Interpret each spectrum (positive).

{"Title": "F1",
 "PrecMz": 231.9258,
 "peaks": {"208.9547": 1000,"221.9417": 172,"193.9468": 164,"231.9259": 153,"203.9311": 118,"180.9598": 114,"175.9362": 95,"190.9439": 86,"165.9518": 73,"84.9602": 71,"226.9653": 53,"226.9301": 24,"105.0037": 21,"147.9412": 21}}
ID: Likely inorganic or metal-containing ion. Confidence 0.65. Retention 0.6 min.

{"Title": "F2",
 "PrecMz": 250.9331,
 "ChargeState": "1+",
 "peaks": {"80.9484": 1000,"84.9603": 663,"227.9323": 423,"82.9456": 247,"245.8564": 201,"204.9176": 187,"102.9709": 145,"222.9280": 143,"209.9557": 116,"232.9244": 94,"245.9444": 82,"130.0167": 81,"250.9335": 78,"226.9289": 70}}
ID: Likely inorganic or metal-containing ion. Confidence 0.65. Retention 0.6 min.

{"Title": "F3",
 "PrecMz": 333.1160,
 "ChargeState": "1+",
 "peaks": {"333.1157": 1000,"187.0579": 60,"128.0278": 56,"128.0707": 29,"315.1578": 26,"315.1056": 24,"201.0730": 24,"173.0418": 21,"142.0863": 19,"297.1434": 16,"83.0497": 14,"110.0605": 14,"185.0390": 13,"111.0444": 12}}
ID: Precursor loses H2O to 315.1056, C6H10O4 to 187.0579. Low-mass fragments fit 142.0863 C7H12NO2+, 128.0707 C6H10NO2+, 111.0444 C6H7O2+, 110.0605 C6H8NO+, 83.0497 C5H7O+. Retention 0.7 min.

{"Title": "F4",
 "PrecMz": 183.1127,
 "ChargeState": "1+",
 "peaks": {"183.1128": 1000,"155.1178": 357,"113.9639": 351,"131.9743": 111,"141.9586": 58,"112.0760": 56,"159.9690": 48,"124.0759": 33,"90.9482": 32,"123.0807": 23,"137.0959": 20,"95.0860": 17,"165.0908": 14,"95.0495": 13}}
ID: Ion formula probably C9H15N2O2+. This ion alone may not settle the call. Retention 0.8 min.

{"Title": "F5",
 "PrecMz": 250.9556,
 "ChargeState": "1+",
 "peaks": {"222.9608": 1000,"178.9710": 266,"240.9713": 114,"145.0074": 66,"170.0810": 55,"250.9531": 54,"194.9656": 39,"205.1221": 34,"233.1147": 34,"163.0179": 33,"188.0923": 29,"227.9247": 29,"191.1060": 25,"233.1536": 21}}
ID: Likely inorganic or metal-containing ion. Confidence 0.80. Retention 0.9 min.

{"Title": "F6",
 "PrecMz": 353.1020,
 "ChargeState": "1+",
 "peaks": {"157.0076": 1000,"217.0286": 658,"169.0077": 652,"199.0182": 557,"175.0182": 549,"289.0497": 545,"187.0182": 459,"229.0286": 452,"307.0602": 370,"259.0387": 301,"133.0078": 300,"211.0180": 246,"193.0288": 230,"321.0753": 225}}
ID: Precursor loses C2H6O to 307.0602. Retention 0.9 min.

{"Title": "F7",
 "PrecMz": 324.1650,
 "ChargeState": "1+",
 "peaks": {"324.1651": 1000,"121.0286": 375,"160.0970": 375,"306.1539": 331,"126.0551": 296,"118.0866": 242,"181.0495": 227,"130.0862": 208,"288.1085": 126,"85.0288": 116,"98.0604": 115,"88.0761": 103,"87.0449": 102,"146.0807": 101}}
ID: Ion C13H26NO8+, likely [M+H]+ of C13H25NO8; structure open. Confidence 0.85. Retention 0.9 min.
Assigned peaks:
- 85.0288: C4H5O2+
- 87.0449: C4H7O2+
- 88.0761: C4H10NO+
- 98.0604: C5H8NO+
- 118.0866: C5H12NO2+
- 121.0286: C7H5O2+
- 126.0551: C6H8NO2+
- 130.0862: C6H12NO2+
- 146.0807: C6H12NO3+
- 160.0970: C7H14NO3+
- 324.1651: C13H26NO8+ (precursor)

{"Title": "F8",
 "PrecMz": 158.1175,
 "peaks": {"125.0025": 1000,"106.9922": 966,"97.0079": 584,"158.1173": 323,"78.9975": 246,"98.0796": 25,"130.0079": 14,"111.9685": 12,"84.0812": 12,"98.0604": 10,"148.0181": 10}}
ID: Ion formula probably C8H16NO2+. Some main peaks are unassigned, so the spectrum may be mixed. Retention 0.9 min.

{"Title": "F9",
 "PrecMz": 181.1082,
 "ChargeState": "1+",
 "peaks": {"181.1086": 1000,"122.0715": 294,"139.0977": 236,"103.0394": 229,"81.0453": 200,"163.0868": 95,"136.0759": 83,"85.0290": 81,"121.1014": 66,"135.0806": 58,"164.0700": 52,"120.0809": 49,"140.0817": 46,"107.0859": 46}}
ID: [M+H]+ of C8H12N4O; a weak lead is N-[(4-amino-2-methylpyrimidin-5-yl)methyl]acetamide, CC(=O)NCc1cnc(C)nc1N or something close to it. Retention 1.0 min.

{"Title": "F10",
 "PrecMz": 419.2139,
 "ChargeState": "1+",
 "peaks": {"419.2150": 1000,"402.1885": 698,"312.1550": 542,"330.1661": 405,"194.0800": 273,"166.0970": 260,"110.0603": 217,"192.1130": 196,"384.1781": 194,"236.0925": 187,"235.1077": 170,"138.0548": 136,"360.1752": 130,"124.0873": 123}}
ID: Precursor loses NH3 to 402.1885, H2O + NH3 to 384.1781. Low-mass fragments fit 124.0873 C6H10N3+, 110.0603 C6H8NO+. Candidate ion formulas, none certain: C17H31N4O8+ (score 0.43, explains 80%). Retention 1.0 min.

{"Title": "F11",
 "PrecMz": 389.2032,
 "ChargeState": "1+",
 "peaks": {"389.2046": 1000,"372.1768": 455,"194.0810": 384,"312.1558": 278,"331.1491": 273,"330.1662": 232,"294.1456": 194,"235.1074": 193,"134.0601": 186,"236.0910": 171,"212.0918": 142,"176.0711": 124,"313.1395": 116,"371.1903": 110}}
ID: Ion formula probably C16H29N4O7+. This ion alone may not settle the call. Confidence 0.80. Retention 1.0 min.
Assigned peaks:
- 134.0601: C8H8NO+
- 176.0711: C10H10NO2+
- 194.0810: C10H12NO3+
- 212.0918: C10H14NO4+
- 294.1456: C14H20N3O4+ (C2H9NO3 lost)
- 312.1558: C14H22N3O5+ (C2H7NO2 lost)
- 313.1395: C14H21N2O6+ (C2H8N2O lost)
- 330.1662: C14H24N3O6+ (C2H5NO lost)
- 372.1768: C16H26N3O7+ (NH3 lost)
- 389.2046: C16H29N4O7+ (precursor)

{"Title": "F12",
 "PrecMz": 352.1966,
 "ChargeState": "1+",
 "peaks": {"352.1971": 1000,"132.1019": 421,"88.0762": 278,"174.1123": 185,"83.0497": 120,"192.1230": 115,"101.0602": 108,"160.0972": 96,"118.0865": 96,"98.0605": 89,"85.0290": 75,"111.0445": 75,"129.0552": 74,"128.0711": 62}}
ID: Ion formula probably C15H30NO8+. Confidence 0.57. Retention 1.1 min.
Assigned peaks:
- 83.0497: C5H7O+
- 85.0290: C4H5O2+
- 88.0762: C4H10NO+
- 98.0605: C5H8NO+
- 101.0602: C5H9O2+
- 111.0445: C6H7O2+
- 118.0865: C5H12NO2+
- 128.0711: C6H10NO2+
- 129.0552: C6H9O3+
- 132.1019: C6H14NO2+
- 160.0972: C7H14NO3+
- 174.1123: C8H16NO3+
- 192.1230: C8H18NO4+
- 352.1971: C15H30NO8+ (precursor)

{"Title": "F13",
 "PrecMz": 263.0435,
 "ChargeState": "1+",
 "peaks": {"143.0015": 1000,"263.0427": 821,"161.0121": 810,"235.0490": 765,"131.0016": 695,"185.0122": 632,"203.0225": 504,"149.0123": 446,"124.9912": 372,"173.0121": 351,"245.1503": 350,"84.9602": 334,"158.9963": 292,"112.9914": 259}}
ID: Likely metal adduct ion. Confidence 0.86. Retention 1.1 min.

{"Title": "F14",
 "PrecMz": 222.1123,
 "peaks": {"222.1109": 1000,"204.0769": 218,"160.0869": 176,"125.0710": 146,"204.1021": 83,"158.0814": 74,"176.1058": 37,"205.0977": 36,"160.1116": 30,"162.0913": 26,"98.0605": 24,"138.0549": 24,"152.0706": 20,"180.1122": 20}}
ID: Precursor loses H2O to 204.1021, C2H4O2 to 162.0913. Low-mass fragments fit 160.0869 C9H10N3+, 138.0549 C7H8NO2+, 98.0605 C5H8NO+. Retention 1.5 min.

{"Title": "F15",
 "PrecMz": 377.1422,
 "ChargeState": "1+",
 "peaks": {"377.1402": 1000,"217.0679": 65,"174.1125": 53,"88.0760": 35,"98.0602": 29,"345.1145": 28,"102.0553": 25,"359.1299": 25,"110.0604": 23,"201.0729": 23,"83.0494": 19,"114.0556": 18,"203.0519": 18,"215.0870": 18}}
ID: Low-mass fragments fit 114.0556 C5H8NO2+, 110.0604 C6H8NO+, 102.0553 C4H8NO2+, 98.0602 C5H8NO+, 88.0760 C4H10NO+, 83.0494 C5H7O+. Candidate ion formulas, none certain: C15H22N4NaO6+ (score 0.10, explains 85%). Retention 1.6 min.

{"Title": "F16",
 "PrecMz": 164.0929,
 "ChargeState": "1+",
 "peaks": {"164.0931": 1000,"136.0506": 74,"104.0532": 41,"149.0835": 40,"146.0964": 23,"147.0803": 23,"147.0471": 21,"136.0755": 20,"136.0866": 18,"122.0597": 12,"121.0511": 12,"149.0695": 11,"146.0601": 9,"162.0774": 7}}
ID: Ion formula probably C7H10N5+. Retention 1.6 min.

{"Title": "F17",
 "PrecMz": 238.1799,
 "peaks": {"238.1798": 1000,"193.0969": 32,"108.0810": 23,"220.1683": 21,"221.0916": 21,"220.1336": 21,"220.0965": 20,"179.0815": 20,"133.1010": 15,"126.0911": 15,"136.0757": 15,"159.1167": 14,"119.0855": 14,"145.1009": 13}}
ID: Ion formula probably C14H24NO2+. Retention 1.8 min.

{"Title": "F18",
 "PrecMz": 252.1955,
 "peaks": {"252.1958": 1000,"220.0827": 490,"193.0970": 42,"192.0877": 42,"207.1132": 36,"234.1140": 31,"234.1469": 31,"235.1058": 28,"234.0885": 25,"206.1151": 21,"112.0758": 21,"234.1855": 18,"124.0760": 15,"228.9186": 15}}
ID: Ion formula probably C15H26NO2+. Retention 1.8 min.

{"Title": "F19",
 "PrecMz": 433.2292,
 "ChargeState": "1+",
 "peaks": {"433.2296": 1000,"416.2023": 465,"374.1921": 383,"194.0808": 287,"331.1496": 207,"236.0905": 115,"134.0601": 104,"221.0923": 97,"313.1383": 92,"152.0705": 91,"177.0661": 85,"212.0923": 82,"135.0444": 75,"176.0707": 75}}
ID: Candidate ion formulas, none certain: C18H33N4O8+ (score 0.88, explains 92%). Top candidate: [M+H]+ of C18H32N4O8. Assuming C18H33N4O8+: assigned ions: 416.2023 C18H30N3O8+, 374.1921 C16H28N3O7+, 331.1496 C14H23N2O7+, 221.0923 C11H13N2O3+, 212.0923 C10H14NO4+, 194.0808 C10H12NO3+, 177.0661 C9H9N2O2+, 176.0707 C10H10NO2+, 152.0705 C8H10NO2+, 135.0444 C8H7O2+, 134.0601 C8H8NO+. Retention 1.9 min.

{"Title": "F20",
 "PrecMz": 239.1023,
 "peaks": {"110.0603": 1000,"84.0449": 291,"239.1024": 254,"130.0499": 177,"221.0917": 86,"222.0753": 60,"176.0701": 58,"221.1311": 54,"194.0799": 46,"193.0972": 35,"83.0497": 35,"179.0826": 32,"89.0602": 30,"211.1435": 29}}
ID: [M+H]+ of C11H14N2O4; a weak lead is 2-amino-5-(2-hydroxyanilino)-5-oxopentanoic acid, NC(CCC(=O)Nc1ccccc1O)C(=O)O or something close to it. Likely class: Carboxylic acids and derivatives. Confidence 0.52. Retention 1.9 min.
Structure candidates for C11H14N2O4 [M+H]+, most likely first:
- 2-amino-5-(2-hydroxyanilino)-5-oxopentanoic acid, NC(CCC(=O)Nc1ccccc1O)C(=O)O, p=40%
- gamma-Glutaminyl-4-hydroxybenzene, NC(CCC(=O)Nc1ccc(O)cc1)C(=O)O, p=3%
- other, p=57%
Assigned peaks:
- 84.0449: C4H6NO+
- 110.0603: C6H8NO+
- 130.0499: C5H8NO3+
- 176.0701: C10H10NO2+ (CH5NO2 lost)
- 221.0917: C11H13N2O3+ (H2O lost)
- 239.1024: C11H15N2O4+ (precursor)

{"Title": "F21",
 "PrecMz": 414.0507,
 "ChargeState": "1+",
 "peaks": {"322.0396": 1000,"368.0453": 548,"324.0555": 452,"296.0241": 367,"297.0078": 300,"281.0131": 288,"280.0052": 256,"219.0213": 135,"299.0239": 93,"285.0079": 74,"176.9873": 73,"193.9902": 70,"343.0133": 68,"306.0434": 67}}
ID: Candidate ion formulas, none certain: C18H18Cl2NO6+ (score 0.32, explains 94%). Retention 2.0 min.

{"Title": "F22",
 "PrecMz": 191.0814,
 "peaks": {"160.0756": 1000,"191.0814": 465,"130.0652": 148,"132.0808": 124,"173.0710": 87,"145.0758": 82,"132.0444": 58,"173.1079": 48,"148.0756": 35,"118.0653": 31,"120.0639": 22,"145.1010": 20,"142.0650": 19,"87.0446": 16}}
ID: The ion is C10H11N2O2+. Retention 2.0 min.

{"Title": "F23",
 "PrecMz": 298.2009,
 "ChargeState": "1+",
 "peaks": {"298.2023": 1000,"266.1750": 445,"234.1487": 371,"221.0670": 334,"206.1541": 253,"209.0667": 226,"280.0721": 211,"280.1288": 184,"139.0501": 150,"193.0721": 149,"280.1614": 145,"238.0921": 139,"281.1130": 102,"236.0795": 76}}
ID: Ion C16H28NO4+, likely [M+H]+ of C16H27NO4; structure open. Retention 2.4 min.

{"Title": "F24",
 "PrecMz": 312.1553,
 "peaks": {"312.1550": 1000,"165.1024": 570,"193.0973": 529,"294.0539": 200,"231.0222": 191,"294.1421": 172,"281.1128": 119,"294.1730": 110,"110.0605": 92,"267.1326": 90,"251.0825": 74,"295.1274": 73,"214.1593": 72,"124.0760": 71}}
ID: Ion formula probably C14H22N3O5+. Confidence 0.57. Retention 2.5 min.
Assigned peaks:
- 110.0605: C6H8NO+
- 124.0760: C7H10NO+
- 165.1024: C9H13N2O+
- 193.0973: C10H13N2O2+
- 281.1128: C13H17N2O5+ (CH5N lost)
- 312.1550: C14H22N3O5+ (precursor)

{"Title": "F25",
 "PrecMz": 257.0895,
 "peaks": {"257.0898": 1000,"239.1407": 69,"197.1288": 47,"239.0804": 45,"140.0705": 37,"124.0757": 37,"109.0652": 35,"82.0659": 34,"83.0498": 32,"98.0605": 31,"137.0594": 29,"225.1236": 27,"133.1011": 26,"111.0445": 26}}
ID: Ion C12H14N2NaO3+, likely [M+Na]+ of C12H14N2O3; structure open. This ion alone may not settle the call. Confidence 0.78. Retention 2.6 min.
Assigned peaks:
- 82.0659: C5H8N+
- 83.0498: C5H7O+
- 98.0605: C5H8NO+
- 109.0652: C7H9O+
- 111.0445: C6H7O2+
- 124.0757: C7H10NO+
- 137.0594: C8H9O2+
- 140.0705: C7H10NO2+
- 239.0804: C12H12N2NaO2+ (H2O lost)
- 257.0898: C12H14N2NaO3+ (precursor)

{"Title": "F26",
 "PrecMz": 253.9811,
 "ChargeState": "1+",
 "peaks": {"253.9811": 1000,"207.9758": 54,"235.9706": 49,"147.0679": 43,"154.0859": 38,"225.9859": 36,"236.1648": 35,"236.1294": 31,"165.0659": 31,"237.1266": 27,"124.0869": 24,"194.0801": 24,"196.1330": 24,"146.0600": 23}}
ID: Ion C10H9BrNO2+, likely [M+H]+ of C10H8BrNO2; structure open. Retention 2.7 min.

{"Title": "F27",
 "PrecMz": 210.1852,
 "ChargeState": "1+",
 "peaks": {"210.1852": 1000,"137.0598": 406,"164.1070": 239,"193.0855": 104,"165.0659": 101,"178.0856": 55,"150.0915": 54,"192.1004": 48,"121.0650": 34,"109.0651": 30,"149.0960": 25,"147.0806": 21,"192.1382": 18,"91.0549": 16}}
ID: Low-mass fragments fit 109.0651 C7H9O+. Retention 2.8 min.

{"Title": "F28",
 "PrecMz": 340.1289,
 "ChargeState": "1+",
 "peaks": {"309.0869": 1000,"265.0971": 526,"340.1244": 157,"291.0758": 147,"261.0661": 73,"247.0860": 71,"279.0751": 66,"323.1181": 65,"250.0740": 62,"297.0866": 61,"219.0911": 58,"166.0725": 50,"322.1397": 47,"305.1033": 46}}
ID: Ion formula probably C18H18N3O4+. Confidence 0.78. Retention 2.9 min.
Assigned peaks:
- 261.0661: C16H9N2O2+ (C2H9NO2 lost)
- 265.0971: C16H13N2O2+ (C2H5NO2 lost)
- 297.0866: C16H13N2O4+ (C2H5N lost)
- 309.0869: C17H13N2O4+ (CH5N lost)

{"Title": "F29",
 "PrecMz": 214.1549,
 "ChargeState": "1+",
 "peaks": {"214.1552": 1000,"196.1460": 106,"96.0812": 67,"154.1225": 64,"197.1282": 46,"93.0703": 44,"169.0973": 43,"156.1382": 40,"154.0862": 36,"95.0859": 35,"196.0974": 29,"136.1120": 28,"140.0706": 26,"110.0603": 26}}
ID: Ion C10H20N3O2+, likely [M+H]+ of C10H19N3O2; structure open. A better scan would help confirm this. Confidence 0.80. Retention 3.0 min.
Assigned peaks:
- 93.0703: C7H9+
- 95.0859: C7H11+
- 96.0812: C6H10N+
- 110.0603: C6H8NO+
- 136.1120: C9H14N+ (CH6N2O2 lost)
- 140.0706: C7H10NO2+ (C3H10N2 lost)
- 154.0862: C8H12NO2+ (C2H8N2 lost)
- 154.1225: C9H16NO+ (CH4N2O lost)
- 156.1382: C9H18NO+ (CH2N2O lost)
- 169.0973: C8H13N2O2+ (C2H7N lost)
- 197.1282: C10H17N2O2+ (NH3 lost)
- 214.1552: C10H20N3O2+ (precursor)

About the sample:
Source given for the study: environmental samples
Acquired on: Q Exactive
Preparation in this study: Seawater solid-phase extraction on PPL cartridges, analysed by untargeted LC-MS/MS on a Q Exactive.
Extract: PPL solid-phase extraction
Material: coastal sea water DOM
Project: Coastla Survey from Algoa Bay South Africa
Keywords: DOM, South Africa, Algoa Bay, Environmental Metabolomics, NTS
